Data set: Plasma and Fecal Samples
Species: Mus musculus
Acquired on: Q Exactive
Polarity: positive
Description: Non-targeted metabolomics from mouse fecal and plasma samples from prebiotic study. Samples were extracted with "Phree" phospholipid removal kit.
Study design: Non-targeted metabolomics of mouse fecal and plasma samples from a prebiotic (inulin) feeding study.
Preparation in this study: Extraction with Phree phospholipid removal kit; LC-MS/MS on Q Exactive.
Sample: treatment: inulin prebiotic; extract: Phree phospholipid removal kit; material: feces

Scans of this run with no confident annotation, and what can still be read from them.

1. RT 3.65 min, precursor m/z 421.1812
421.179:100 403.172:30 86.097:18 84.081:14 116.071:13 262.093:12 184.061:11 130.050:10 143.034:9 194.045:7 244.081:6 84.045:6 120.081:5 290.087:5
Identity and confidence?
Precursor loses H2O to 403.172. Low-mass fragments fit 116.071 C5H10NO2+, 86.097 C5H12N+, 84.081 C5H10N+. Possible markers: 86.097 (leucine or isoleucine immonium), 84.081 (lysine or pipecolate immonium). Ranked ion formulas (unconfirmed): C17H29N2O10+ 0.81. If right, neutral C17H28N2O10, [M+H]+.

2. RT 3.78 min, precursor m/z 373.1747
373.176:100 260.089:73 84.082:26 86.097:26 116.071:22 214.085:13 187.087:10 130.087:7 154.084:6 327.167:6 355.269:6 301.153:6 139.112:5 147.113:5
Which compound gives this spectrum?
Tentative composition C18H26N2NaO5+. This ion alone may not settle the call. Estimated probability 0.66.

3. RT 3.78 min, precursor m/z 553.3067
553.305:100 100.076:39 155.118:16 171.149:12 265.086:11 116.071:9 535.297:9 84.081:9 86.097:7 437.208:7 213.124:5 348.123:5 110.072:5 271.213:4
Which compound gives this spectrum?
Precursor loses H2O to 535.297. Low-mass fragments fit 116.071 C5H10NO2+, 100.076 C5H10NO+, 84.081 C5H10N+. Possible markers: 84.081 (lysine or pipecolate immonium). Ranked ion formulas (unconfirmed): C27H45N4O6S+ 0.18.

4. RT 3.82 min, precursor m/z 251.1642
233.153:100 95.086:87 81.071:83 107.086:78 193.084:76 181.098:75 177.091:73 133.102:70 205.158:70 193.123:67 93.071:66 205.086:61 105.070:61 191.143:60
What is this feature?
Precursor loses H2O to 233.153, CH2O2 to 205.158, C2H4O2 to 191.143. Low-mass fragments fit 107.086 C8H11+, 95.086 C7H11+, 81.071 C6H9+.

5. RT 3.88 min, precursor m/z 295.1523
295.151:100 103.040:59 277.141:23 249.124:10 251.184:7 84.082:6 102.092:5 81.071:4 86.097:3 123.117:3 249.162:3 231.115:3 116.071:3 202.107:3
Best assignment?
Low-mass fragments fit 103.040 C4H7O3+, 102.092 C5H12NO+, 84.082 C5H10N+.

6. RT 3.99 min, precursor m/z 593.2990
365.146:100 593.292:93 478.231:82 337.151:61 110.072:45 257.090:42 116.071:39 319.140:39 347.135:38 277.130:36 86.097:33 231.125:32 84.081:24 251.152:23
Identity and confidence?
Low-mass fragments fit 116.071 C5H10NO2+, 86.097 C5H12N+, 84.081 C5H10N+. Possible markers: 86.097 (leucine or isoleucine immonium), 84.081 (lysine or pipecolate immonium).

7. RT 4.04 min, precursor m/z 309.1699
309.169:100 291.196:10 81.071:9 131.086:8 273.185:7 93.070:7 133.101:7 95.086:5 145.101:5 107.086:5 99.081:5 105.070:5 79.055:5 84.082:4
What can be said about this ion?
Low-mass fragments fit 131.086 C10H11+, 93.070 C7H9+, 81.071 C6H9+.

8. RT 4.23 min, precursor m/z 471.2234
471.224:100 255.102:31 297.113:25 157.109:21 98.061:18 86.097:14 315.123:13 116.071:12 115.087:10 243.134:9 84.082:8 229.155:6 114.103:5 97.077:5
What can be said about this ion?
Low-mass fragments fit 157.109 C6H13N4O+, 98.061 C5H8NO+, 86.097 C5H12N+. Possible markers: 86.097 (leucine or isoleucine immonium). Ranked ion formulas (unconfirmed): C24H31N4O6+ 0.25.

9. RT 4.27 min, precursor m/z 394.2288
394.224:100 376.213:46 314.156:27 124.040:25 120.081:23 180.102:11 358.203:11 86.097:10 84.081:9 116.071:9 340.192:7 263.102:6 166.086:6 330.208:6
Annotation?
Low-mass fragments fit 124.040 C6H6NO2+, 120.081 C8H10N+, 86.097 C5H12N+. Possible markers: 120.081 (phenylalanine immonium), 86.097 (leucine or isoleucine immonium).

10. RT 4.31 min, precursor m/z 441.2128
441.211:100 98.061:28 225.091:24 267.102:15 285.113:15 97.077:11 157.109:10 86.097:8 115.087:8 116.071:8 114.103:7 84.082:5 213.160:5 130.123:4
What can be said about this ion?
Ranked ion formulas (unconfirmed): C23H29N4O5+ 0.59. If right, neutral C23H28N4O5, [M+H]+. Under C23H29N4O5+: main product ions: 285.113 C17H17O4+, 267.102 C17H15O3+, 225.091 C15H13O2+, 98.061 C5H8NO+.

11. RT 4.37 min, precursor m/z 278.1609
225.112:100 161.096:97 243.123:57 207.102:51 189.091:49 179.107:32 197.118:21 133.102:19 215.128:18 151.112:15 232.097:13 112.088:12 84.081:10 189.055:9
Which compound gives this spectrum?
Precursor loses H2O + NH3 to 243.123. Fragments: 243.123 C12H19O5+, 225.112 C12H17O4+, 207.102 C12H15O3+, 161.096 C11H13O+. Tentatively the lipid FA 12:2;O4 (C12H20O6, [M+NH4]+). Estimated probability 0.68.

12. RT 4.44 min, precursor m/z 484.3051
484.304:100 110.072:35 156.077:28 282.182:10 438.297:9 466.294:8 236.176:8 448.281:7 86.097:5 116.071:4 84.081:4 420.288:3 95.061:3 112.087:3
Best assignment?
Precursor loses H2O to 466.294. Tentative composition C24H42N3O7+. Estimated probability 0.62.

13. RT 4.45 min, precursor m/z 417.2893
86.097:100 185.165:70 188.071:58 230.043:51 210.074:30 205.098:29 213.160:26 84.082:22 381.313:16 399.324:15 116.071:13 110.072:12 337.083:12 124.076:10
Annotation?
Precursor loses HCl to 381.313. Low-mass fragments fit 116.071 C5H10NO2+, 86.097 C5H12N+, 84.082 C5H10N+. Possible markers: 86.097 (leucine or isoleucine immonium), 84.082 (lysine or pipecolate immonium).

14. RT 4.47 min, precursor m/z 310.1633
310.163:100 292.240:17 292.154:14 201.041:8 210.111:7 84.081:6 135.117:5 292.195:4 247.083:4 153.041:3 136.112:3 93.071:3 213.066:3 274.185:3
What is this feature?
Precursor loses H2O to 292.154. Low-mass fragments fit 136.112 C9H14N+, 135.117 C10H15+, 84.081 C5H10N+. Possible markers: 84.081 (lysine or pipecolate immonium).

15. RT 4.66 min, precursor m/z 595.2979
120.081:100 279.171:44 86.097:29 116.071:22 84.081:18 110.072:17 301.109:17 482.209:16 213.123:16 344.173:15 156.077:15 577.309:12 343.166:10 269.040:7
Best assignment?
Low-mass fragments fit 120.081 C8H10N+, 116.071 C5H10NO2+, 86.097 C5H12N+. Possible markers: 120.081 (phenylalanine immonium), 86.097 (leucine or isoleucine immonium).

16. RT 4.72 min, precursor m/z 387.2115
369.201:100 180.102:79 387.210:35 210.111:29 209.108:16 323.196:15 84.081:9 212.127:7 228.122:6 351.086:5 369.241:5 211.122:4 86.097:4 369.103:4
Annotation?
Precursor loses H2O to 369.201, CH2O2 + H2O to 323.196. Low-mass fragments fit 84.081 C5H10N+.

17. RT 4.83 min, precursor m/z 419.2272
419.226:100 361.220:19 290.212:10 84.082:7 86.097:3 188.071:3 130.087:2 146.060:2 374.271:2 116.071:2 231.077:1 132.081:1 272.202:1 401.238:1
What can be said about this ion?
Low-mass fragments fit 130.087 C6H12NO2+, 86.097 C5H12N+, 84.082 C5H10N+. Possible markers: 84.082 (lysine or pipecolate immonium).

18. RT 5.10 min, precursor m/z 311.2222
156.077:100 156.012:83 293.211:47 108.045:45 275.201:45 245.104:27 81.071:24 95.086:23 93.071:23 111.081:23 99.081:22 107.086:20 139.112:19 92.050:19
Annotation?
Precursor loses H2O to 293.211, 2 H2O to 275.201. Ion formula C18H31O4+; adduct and structure open. Estimated probability 1.00.

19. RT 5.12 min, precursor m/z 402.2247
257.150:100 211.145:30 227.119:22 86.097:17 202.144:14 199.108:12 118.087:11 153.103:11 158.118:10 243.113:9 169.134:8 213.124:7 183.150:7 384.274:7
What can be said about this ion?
Main product ions: 257.150 C12H21N2O4+, 211.145 C11H19N2O2+, 202.144 C10H20NO3+, 199.108 C9H15N2O3+, 118.087 C5H12NO2+, 86.097 C5H12N+. Ion C18H32N3O7+, likely [M+H]+ of C18H31N3O7; structure open. Likely class: Carboxylic acids and derivatives. Estimated probability 0.82.

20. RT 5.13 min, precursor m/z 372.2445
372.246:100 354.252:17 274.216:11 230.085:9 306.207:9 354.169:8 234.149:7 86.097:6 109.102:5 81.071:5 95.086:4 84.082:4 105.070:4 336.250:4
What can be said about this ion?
Low-mass fragments fit 109.102 C8H13+, 86.097 C5H12N+, 81.071 C6H9+. Possible markers: 86.097 (leucine or isoleucine immonium).

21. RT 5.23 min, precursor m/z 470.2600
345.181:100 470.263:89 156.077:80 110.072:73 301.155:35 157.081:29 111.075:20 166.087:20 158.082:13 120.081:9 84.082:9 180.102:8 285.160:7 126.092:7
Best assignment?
Tentative composition C20H40NO11+. This spectrum alone may not be enough to confirm it.

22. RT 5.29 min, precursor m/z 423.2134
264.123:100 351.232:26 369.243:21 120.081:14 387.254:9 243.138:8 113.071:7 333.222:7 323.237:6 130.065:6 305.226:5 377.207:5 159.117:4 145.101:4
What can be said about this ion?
Ion C21H31N2O7+, likely [M+H]+ of C21H30N2O7; structure open. Likely class: Carboxylic acids and derivatives. Estimated probability 0.87.
Candidates for C21H30N2O7 [M+H]+, with the chance of each: CC(C)CC(NC(=O)C(Cc1ccccc1)NC(CCCC(=O)O)C(=O)O)C(=O)O (in silico), p=0.10; CCC(C)C(NC(=O)C(Cc1ccccc1)NC(CCCC(=O)O)C(=O)O)C(=O)O (in silico), p=0.04; none of these, p=0.86

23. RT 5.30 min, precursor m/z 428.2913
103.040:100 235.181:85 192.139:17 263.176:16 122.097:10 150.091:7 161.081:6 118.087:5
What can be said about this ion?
Tentative composition C25H38N3O3+. Estimated probability 0.80.

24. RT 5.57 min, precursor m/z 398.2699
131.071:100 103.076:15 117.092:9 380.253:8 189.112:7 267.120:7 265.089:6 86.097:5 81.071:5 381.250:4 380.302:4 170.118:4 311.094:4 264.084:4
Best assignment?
Low-mass fragments fit 131.071 C6H11O3+, 117.092 C6H13O2+, 103.076 C5H11O2+. Ranked ion formulas (unconfirmed): C25H36NO3+ 0.55. If right, neutral C25H35NO3, [M+H]+.

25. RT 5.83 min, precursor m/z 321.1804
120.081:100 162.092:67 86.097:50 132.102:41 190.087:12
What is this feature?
Fragments: 162.092 C10H12NO+, 120.081 C8H10N+. Tentatively CC(=O)NC(Cc1ccccc1)C(=O)NC(CC(C)C)C(=O)O or a related isomer (C17H24N2O4, [M+H]+). Likely class: Carboxylic acids and derivatives. Estimated probability 0.52.
Candidates for C17H24N2O4 [M+H]+, with the chance of each: CC(=O)NC(Cc1ccccc1)C(=O)NC(CC(C)C)C(=O)O, p=0.34; CCC(C)C(NC(=O)C(Cc1ccccc1)NC(C)=O)C(=O)O (in silico), p=0.03; 2-[[(2S)-2-acetamido-3-phenylpropanoyl]amino]hexanoic acid, CCCCC(NC(=O)C(Cc1ccccc1)NC(C)=O)C(=O)O, p=0.03; none of these, p=0.60

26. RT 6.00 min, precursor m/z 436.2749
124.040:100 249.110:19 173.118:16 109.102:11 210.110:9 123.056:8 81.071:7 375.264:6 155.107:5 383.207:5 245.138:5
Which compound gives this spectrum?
Low-mass fragments fit 124.040 C6H6NO2+, 123.056 C6H7N2O+, 109.102 C8H13+.

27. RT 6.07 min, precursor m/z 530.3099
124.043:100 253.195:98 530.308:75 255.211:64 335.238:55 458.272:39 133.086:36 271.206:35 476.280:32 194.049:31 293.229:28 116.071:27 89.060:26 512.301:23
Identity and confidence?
Precursor loses H2O to 512.301, 3 H2O to 476.280. Low-mass fragments fit 133.086 C6H13O3+, 116.071 C5H10NO2+, 89.060 C4H9O2+. Possible markers: 133.086 (polyethylene glycol unit), 89.060 (polyethylene glycol unit).

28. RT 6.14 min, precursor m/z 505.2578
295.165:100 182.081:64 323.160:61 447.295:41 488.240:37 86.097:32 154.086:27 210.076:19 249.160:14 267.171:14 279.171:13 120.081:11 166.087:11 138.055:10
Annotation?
Low-mass fragments fit 120.081 C8H10N+, 86.097 C5H12N+. Possible markers: 86.097 (leucine or isoleucine immonium).

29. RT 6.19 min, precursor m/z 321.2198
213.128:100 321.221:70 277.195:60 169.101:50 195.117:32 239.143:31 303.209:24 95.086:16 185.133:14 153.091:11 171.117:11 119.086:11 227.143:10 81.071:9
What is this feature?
Precursor loses H2O to 303.209. Tentative composition C23H29O+. Estimated probability 0.75.
Candidates for C23H28O [M+H]+, with the chance of each: CC1=CC2=CCC3=C(CCC45C(=O)CCC4(C)CC=C35)C2(C)CC1, p=0.10; none of these, p=0.90
